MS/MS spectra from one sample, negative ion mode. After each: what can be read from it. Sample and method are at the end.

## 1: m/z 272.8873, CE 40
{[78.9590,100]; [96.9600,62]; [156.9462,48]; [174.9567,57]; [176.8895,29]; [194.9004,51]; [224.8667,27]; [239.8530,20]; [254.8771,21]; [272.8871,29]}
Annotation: Reads as inorganic or metal-containing ion. Estimated probability 0.80. tR 13.6 min.

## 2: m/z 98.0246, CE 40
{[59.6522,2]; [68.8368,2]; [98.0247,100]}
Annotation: The ion is C4H4NO2-. This scan alone may not settle the call. tR 13.5 min.

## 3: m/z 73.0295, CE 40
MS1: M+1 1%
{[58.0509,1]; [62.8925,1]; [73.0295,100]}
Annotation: The ion is C3H5O2-. This scan alone may not settle the call. tR 13.6 min.

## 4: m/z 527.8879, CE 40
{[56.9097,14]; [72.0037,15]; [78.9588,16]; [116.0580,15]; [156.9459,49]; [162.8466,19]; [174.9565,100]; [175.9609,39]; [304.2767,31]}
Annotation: Reads as inorganic or metal-containing ion. Estimated probability 0.80. tR 13.6 min.

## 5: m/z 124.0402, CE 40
{[54.9607,4]; [61.9883,4]; [62.9639,6]; [66.0349,5] = C4H4N-; [78.9588,18]; [94.0297,16] = C5H4NO-; [96.0456,10] = C5H6NO-; [106.0295,5] = C6H4NO-; [109.0168,6] = C5H3NO2-•; [124.0404,100] = C6H6NO2- (precursor)}
Annotation: The ion is C6H6NO2-. Estimated probability 1.00. tR 13.7 min.

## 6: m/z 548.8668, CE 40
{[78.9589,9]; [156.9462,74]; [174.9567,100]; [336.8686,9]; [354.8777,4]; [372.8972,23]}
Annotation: Reads as inorganic or metal-containing ion. Estimated probability 0.80. tR 13.6 min.

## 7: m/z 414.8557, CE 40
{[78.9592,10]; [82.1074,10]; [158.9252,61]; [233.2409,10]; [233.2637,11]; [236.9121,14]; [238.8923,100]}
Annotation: Reads as inorganic or metal-containing ion. Estimated probability 0.80. tR 13.6 min.

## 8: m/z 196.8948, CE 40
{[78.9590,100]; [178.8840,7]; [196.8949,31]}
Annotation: Reads as inorganic or metal-containing ion. Estimated probability 0.80. The spectrum may be mixed. tR 13.6 min.

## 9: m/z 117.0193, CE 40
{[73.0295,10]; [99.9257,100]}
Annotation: The ion is C4H5O4-. The spectrum may be mixed. tR 13.8 min.

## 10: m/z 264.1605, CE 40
{[71.9786,4]; [88.0535,4]; [178.0511,66] = C9H8NO3-; [179.0585,5]; [230.1760,8]; [233.8969,4]; [264.1605,100] = C15H22NO3- (precursor)}
Annotation: Tentative composition C15H22NO3-. Estimated probability 0.73. tR 13.7 min.

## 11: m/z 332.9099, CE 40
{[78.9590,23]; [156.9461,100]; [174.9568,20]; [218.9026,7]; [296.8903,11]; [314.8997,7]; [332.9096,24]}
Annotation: Reads as inorganic or metal-containing ion. Estimated probability 0.80. tR 13.6 min.

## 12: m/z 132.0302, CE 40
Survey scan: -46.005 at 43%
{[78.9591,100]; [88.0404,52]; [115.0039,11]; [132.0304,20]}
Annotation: The ion is C4H6NO4-. Some main peaks are unassigned, so the spectrum may be mixed. tR 13.8 min.

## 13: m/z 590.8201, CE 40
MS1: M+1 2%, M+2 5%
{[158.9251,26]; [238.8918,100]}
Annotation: Reads as inorganic or metal-containing ion. Estimated probability 0.65. tR 13.8 min.

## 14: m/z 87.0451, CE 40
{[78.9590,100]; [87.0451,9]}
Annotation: Tentative composition C4H7O2-. Some main peaks are unassigned, so the spectrum may be mixed. The spectrum may be mixed. tR 13.6 min.

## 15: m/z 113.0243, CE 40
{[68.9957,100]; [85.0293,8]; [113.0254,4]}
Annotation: Ion C5H5O3-, likely [M-H]- of C5H6O3; structure open. Some main peaks are unassigned, so the spectrum may be mixed. The spectrum may be mixed. tR 13.7 min.

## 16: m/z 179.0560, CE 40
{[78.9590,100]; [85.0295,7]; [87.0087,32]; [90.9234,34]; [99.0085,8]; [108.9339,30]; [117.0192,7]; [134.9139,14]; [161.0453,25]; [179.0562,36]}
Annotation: The ion is C6H11O6-. Some main peaks are unassigned, so the spectrum may be mixed. tR 13.6 min.

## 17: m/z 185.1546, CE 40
{[56.0863,2]; [57.0342,2] = C3H5O-; [58.0712,2]; [59.0139,2] = C2H3O2-; [78.9587,2]; [79.9766,2]; [141.0669,5]; [141.0919,10] = C8H13O2-; [185.1547,100] = C11H21O2- (precursor)}
Annotation: Ion C11H21O2-, likely [M-H]- of C11H22O2; structure open. This scan alone may not settle the call. Estimated probability 0.73. tR 13.6 min.

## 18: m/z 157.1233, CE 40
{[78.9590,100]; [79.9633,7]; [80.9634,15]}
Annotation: Tentative composition C9H17O2-. Some main peaks are unassigned, so the spectrum may be mixed. The spectrum may be mixed. tR 13.6 min.

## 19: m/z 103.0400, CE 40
{[54.4991,31]; [57.0344,93] = C3H5O-; [59.0138,67] = C2H3O2-; [103.0403,100] = C4H7O3- (precursor)}
Annotation: The ion is C4H7O3-. Estimated probability 1.00. tR 13.6 min.

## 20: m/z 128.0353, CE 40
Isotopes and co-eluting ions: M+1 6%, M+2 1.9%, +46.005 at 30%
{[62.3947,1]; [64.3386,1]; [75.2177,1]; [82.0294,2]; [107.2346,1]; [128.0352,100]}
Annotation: The ion is C5H6NO3-. This scan alone may not settle the call. tR 13.6 min.

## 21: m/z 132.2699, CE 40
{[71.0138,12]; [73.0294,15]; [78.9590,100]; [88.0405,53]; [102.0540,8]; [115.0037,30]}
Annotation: Unknown. tR 13.7 min.

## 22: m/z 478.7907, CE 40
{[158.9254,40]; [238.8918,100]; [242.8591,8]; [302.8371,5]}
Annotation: Reads as inorganic or metal-containing ion. Estimated probability 0.80. tR 13.7 min.

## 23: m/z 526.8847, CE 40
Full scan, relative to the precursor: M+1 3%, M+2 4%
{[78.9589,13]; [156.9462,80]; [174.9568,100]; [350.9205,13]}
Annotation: Reads as inorganic or metal-containing ion. Estimated probability 0.80. tR 13.6 min.

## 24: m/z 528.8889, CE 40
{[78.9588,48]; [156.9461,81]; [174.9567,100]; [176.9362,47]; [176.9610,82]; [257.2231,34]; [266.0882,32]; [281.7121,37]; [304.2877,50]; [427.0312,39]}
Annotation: Reads as inorganic or metal-containing ion. Estimated probability 0.65. tR 13.6 min.

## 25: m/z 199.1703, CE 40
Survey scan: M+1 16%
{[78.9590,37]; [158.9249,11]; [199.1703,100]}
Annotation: Tentative composition C12H23O2-. tR 13.7 min.

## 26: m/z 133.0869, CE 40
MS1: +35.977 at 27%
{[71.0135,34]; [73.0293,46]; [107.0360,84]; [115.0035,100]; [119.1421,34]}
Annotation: Tentative composition C6H13O3-. Some main peaks are unassigned, so the spectrum may be mixed. tR 13.7 min.

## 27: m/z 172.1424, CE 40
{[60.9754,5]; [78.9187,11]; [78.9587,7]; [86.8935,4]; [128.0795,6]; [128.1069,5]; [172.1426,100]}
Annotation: Tentative composition C10H19O2-. What was isolated is the M+1 isotope of that ion. tR 13.6 min.

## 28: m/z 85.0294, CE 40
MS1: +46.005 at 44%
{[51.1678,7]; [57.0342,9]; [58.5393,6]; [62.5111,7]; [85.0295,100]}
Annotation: The ion is C4H5O2-. This scan alone may not settle the call. tR 13.7 min.

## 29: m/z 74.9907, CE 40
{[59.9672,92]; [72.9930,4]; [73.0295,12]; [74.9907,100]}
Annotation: Ion C2H3OS-, likely [M-H]- of C2H4OS; structure open. Estimated probability 0.88. tR 13.8 min.
Candidates for C2H4OS [M-H]-, with the chance of each: Thioacetic acid, CC(=O)S (43%); none of these (57%)

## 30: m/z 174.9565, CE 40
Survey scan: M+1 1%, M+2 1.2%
{[78.9590,43] = O3P- metaphosphate; [156.9461,100] = CH3O5P2-; [174.9566,23] = CH5O6P2- (precursor)}
Annotation: [M-H]- of CH6O6P2, probably Medronic acid, O=P(O)(O)CP(=O)(O)O. Likely class: Organic phosphonic acids and derivatives. Estimated probability 0.81. tR 13.5 min.
Candidates for CH6O6P2 [M-H]-, with the chance of each: Medronic acid, O=P(O)(O)CP(=O)(O)O (81%); none of these (19%)

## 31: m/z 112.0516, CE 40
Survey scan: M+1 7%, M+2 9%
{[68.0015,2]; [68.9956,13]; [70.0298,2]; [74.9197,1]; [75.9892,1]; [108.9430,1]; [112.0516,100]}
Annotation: Tentative composition C4H6N3O-. This scan alone may not settle the call. tR 13.6 min.

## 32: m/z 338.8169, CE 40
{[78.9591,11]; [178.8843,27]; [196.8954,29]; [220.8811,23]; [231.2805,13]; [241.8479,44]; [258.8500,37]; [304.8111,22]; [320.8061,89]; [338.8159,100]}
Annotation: Reads as inorganic or metal-containing ion. Estimated probability 0.80. tR 13.7 min.

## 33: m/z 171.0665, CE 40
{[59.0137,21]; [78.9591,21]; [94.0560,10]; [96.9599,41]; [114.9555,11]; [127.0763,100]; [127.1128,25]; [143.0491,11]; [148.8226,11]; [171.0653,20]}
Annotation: The ion is C8H11O4-. The spectrum may be mixed. tR 13.6 min.

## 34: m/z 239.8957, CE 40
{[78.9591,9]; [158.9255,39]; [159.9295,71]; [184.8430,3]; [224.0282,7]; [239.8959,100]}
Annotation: Reads as inorganic or metal-containing ion. Estimated probability 0.65. tR 13.7 min.

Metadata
MS platform: Thermo Q Exactive HF-X Orbitrap
Study design: Untargeted metabolomics of mouse cortex and hippocampus compares normal daily sleep, rebound sleep after gentle sleep deprivation, and sickness sleep after LPS injection. All samples were collected at the same time of day to remove circadian effects.
Preparation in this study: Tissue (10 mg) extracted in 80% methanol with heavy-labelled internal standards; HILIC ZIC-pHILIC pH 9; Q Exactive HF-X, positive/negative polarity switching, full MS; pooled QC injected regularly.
Method: data-dependent MS/MS, negative mode
Run type: pooled QC
Run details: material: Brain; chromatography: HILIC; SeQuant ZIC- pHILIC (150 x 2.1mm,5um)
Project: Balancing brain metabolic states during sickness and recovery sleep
